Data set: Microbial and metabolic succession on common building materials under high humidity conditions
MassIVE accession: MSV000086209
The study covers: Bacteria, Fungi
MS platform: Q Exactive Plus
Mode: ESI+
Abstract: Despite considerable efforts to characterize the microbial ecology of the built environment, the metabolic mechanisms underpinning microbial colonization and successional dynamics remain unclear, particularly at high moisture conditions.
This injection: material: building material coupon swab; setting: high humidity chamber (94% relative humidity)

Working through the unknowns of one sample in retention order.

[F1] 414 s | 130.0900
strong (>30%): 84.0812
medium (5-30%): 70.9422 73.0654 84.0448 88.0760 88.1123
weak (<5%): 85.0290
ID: No formula scored well. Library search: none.

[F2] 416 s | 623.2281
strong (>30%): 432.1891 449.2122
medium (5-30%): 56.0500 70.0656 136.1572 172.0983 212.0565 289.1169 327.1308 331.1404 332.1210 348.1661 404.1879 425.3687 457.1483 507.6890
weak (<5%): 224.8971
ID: By mass alone: 70.0656 C4H8N+, 56.0500 C3H6N+. No formula scored well. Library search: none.

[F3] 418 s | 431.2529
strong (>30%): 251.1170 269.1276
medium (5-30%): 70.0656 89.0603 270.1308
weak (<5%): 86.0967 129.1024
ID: By mass alone: 89.0603 C4H9O2+, 70.0656 C4H8N+. No formula scored well. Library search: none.

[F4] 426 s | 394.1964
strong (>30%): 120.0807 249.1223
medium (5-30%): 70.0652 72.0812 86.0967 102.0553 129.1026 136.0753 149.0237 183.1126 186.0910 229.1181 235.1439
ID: Tentatively Glu-Phe-Val, CC(C)C(NC(=O)C(Cc1ccccc1)NC(=O)C(N)CCC(=O)O)C(=O)O or a related isomer (C19H27N3O6, [M+H]+).
Chance of each structure for C19H27N3O6 [M+H]+: Phe-Glu-Val, CC(C)C(NC(=O)C(CCC(=O)O)NC(=O)C(N)Cc1ccccc1)C(=O)O (0.24); Glu-Phe-Val, CC(C)C(NC(=O)C(Cc1ccccc1)NC(=O)C(N)CCC(=O)O)C(=O)O (0.08); none of these (0.68)
Assigned peaks: 70.0652 C4H8N+; 72.0812 C4H10N+; 86.0967 C5H12N+; 102.0553 C4H8NO2+; 120.0807 C8H10N+; 129.1026 C6H13N2O+; 136.0753 C8H10NO+; 149.0237 C8H5O3+; 183.1126 C9H15N2O2+; 186.0910 C12H12NO+; 229.1181 C10H17N2O4+; 235.1439 C13H19N2O2+; 249.1223 C13H17N2O3+

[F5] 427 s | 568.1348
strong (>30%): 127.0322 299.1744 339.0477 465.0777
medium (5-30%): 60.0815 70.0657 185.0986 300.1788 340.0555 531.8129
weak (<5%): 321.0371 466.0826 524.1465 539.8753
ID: By mass alone: 70.0657 C4H8N+, 60.0815 C3H10N+. No formula scored well. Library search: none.

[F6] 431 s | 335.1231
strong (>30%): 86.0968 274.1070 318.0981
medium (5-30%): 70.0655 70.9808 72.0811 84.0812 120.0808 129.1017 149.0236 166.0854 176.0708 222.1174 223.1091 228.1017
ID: Mass differences fit NH3 to 318.0981. Candidate ion formulas, none certain: C16H19N2O6+ (87% of fragment height). Under C16H19N2O6+: main product ions: 318.0981 C16H16NO6+, 274.1070 C15H16NO4+, 228.1017 C14H14NO2+, 176.0708 C10H10NO2+, 166.0854 C9H12NO2+, 149.0236 C8H5O3+, 129.1017 C6H13N2O+, 120.0808 C8H10N+, 86.0968 C5H12N+, 84.0812 C5H10N+, 72.0811 C4H10N+, 70.0655 C4H8N+. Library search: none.

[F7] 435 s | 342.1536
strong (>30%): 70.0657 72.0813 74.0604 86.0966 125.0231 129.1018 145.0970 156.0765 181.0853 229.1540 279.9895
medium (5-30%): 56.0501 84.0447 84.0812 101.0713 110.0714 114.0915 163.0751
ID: Tentative composition C17H20N5O3+. The call may need more than this one scan.
Assigned peaks: 56.0501 C3H6N+; 70.0657 C4H8N+; 72.0813 C4H10N+; 74.0604 C3H8NO+; 84.0447 C4H6NO+; 84.0812 C5H10N+; 86.0966 C5H12N+; 101.0713 C4H9N2O+; 110.0714 C5H8N3+; 114.0915 C6H12NO+; 125.0231 C6H5O3+; 129.1018 C6H13N2O+; 145.0970 C6H13N2O2+; 156.0765 C6H10N3O2+; 163.0751 C10H11O2+; 181.0853 C10H13O3+

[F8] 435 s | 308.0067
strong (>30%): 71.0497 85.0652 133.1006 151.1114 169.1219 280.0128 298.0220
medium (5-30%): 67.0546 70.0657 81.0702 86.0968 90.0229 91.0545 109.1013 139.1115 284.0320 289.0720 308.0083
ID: Mass differences fit CO to 280.0128. By mass alone: 91.0545 C7H7+, 86.0968 C5H12N+, 85.0652 C5H9O+, 81.0702 C6H9+, 71.0497 C4H7O+, 70.0657 C4H8N+, 67.0546 C5H7+. No formula scored well. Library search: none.

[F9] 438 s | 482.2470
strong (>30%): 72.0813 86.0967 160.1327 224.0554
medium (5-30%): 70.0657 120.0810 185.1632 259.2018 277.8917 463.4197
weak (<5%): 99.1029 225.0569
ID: By mass alone: 120.0810 C8H10N+, 86.0967 C5H12N+, 72.0813 C4H10N+, 70.0657 C4H8N+. Often a marker: 86.0967 (leucine or isoleucine immonium), 70.0657 (proline immonium); isomers are possible. Candidate ion formulas, none certain: C23H36N3O8+ (77% of fragment height). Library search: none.

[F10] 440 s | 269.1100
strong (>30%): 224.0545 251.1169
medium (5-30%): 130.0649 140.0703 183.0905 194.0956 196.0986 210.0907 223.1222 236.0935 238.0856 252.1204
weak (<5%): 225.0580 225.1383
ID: By mass alone: 140.0703 C7H10NO2+, 130.0649 C9H8N+. No formula scored well. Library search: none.

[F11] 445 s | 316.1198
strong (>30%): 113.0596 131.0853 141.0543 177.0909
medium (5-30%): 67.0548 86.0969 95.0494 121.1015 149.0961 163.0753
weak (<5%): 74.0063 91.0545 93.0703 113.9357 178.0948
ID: Tentative composition C14H22NO5S+.
Assigned peaks: 67.0548 C5H7+; 74.0063 C2H4NS+; 86.0969 C5H12N+; 91.0545 C7H7+; 93.0703 C7H9+; 95.0494 C6H7O+; 113.0596 C6H9O2+; 121.1015 C9H13+; 131.0853 C10H11+; 141.0543 C7H9O3+; 149.0961 C10H13O+; 163.0753 C10H11O2+; 177.0909 C11H13O2+

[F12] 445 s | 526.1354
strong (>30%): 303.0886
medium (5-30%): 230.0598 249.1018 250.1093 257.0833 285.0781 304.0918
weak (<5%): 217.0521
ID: Candidate ion formulas, none certain: C23H28NO11S+ (97% of fragment height). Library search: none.

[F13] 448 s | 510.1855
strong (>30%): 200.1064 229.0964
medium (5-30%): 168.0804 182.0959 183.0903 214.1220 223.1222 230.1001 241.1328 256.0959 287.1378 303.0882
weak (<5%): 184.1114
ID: Candidate ion formulas, none certain: C26H28N3O8+ (90% of fragment height). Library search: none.

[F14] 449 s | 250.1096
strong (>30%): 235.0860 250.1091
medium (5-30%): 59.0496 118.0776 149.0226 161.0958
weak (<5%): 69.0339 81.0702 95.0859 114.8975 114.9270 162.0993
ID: By mass alone: 95.0859 C7H11+, 81.0702 C6H9+, 69.0339 C4H5O+, 59.0496 C3H7O+. No formula scored well. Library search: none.

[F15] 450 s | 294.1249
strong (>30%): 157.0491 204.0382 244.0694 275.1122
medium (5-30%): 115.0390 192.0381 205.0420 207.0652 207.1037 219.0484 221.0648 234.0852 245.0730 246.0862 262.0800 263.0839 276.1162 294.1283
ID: No formula scored well. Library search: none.

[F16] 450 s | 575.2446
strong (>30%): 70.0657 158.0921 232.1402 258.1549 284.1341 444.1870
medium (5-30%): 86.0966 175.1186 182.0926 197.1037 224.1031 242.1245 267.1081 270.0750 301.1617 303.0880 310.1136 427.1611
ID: Tentative composition C29H36N4NaO7+. Another ion of the same compound would help confirm this.
Assigned peaks: 70.0657 C4H8N+; 86.0966 C5H12N+; 158.0921 C6H12N3O2+; 175.1186 C6H15N4O2+; 182.0926 C8H12N3O2+; 224.1031 C10H14N3O3+; 267.1081 C11H15N4O4+; 270.0750 C15H12NO4+; 310.1136 C12H19N2NaO6+•; 444.1870 C24H27N3NaO4+

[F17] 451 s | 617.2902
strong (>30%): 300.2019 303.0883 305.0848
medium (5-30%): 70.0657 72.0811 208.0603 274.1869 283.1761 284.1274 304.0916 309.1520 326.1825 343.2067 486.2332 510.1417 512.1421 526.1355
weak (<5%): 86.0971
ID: By mass alone: 72.0811 C4H10N+, 70.0657 C4H8N+. No formula scored well. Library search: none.

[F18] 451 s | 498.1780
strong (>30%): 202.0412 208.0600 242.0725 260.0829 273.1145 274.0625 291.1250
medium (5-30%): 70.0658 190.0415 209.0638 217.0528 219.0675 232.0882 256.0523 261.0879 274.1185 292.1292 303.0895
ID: By mass alone: 70.0658 C4H8N+. No formula scored well. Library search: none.

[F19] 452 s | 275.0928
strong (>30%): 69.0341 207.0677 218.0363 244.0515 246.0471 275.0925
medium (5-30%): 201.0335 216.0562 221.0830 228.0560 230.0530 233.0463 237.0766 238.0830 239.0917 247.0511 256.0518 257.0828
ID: Mass differences fit H2O to 257.0828, CH5N to 244.0515, C3H6 to 233.0463. By mass alone: 69.0341 C4H5O+. No formula scored well. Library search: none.

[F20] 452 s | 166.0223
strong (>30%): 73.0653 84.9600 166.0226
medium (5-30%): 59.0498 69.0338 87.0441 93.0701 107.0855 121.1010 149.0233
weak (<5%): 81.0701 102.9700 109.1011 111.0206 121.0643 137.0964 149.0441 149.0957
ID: By mass alone: 87.0441 C4H7O2+. No formula scored well. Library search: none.

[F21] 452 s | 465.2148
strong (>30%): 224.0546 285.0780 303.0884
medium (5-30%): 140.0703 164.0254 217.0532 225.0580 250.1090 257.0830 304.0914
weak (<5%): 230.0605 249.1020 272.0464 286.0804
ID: By mass alone: 140.0703 C7H10NO2+. Candidate ion formulas, none certain: C22H33N4O5S+ (100% of fragment height). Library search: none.

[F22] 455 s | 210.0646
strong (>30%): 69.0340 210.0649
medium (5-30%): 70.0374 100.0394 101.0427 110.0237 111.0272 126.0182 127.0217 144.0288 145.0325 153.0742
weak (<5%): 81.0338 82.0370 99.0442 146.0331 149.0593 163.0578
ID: By mass alone: 100.0394 C4H6NO2+, 99.0442 C5H7O2+, 81.0338 C5H5O+, 69.0340 C4H5O+. No formula scored well. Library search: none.

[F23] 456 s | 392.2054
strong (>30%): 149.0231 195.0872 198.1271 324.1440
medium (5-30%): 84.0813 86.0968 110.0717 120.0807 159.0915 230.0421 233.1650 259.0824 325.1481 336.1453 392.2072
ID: Tentatively Roquefortine D, C=CC(C)(C)C12CC3C(=O)NC(Cc4cnc[nH]4)C(=O)N3C1Nc1ccccc12 or a related isomer (C22H25N5O2, [M+H]+).
Chance of each structure for C22H25N5O2 [M+H]+: Roquefortine D, C=CC(C)(C)C12CC3C(=O)NC(Cc4cnc[nH]4)C(=O)N3C1Nc1ccccc12 (0.55); CC(C)=CCC12CC3C(=O)NC(Cc4cnc[nH]4)C(=O)N3C1Nc1ccccc12 (0.12); CC(C)=CCc1[nH]c2ccccc2c1CC1NC(=O)C(Cc2cnc[nH]2)NC1=O (0.06); none of these (0.27)
Assigned peaks: 84.0813 C5H10N+; 86.0968 C5H12N+; 110.0717 C5H8N3+; 120.0807 C8H10N+; 159.0915 C10H11N2+; 195.0872 C8H11N4O2+; 198.1271 C14H16N+; 233.1650 C14H21N2O+; 324.1440 C17H18N5O2+; 336.1453 C18H18N5O2+; 392.2072 precursor

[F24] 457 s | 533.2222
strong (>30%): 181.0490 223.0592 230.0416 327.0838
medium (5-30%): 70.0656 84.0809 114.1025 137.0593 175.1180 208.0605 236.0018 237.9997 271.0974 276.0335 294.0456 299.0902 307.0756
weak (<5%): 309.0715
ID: By mass alone: 114.1025 C5H12N3+, 84.0809 C5H10N+, 70.0656 C4H8N+. Often a marker: 84.0809 (lysine or pipecolate immonium), 70.0656 (proline immonium); isomers are possible. No formula scored well. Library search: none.

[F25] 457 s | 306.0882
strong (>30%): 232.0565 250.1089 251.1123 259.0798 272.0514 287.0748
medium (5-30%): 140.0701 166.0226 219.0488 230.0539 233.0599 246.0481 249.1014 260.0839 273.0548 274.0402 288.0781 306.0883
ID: Tentative composition C17H17KNO2+. Another ion of the same compound would help confirm this. Much of the strong signal is not assigned to this ion.
